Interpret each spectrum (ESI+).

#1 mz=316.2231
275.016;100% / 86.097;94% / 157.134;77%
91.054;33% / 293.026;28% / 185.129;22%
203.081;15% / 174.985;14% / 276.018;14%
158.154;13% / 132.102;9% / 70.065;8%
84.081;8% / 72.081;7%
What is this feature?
Ion C15H30N3O4+, likely [M+H]+ of C15H29N3O4; structure open. This scan alone may not settle the call. Retention time: 162 s.
Assigned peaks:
  70.065 = C4H8N+
  72.081 = C4H10N+
  84.081 = C5H10N+
  86.097 = C5H12N+
  91.054 = C7H7+
  132.102 = C6H14NO2+
  157.134 = C8H17N2O+
  158.154 = C9H20NO+
  185.129 = C9H17N2O2+

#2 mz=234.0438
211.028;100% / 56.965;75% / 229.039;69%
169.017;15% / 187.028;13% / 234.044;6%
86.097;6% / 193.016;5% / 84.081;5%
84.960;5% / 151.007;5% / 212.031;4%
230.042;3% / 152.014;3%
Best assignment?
Likely calcium adduct ion: CaC10H12NO3+. Retention time: 167 s.

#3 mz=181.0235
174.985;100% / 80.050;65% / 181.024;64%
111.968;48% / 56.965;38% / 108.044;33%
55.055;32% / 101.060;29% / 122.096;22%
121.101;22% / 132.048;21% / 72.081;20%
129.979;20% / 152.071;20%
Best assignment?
No annotation. Retention time: 169 s.

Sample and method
Organism: Homo sapiens
Acquired on: Q Exactive
Study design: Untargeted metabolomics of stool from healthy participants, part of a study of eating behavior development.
Method: C18 RP-UHPLC, Q Exactive, positive mode
Extract: ethanol-water (9:1)
Material: stool
Clinical group: healthy
Data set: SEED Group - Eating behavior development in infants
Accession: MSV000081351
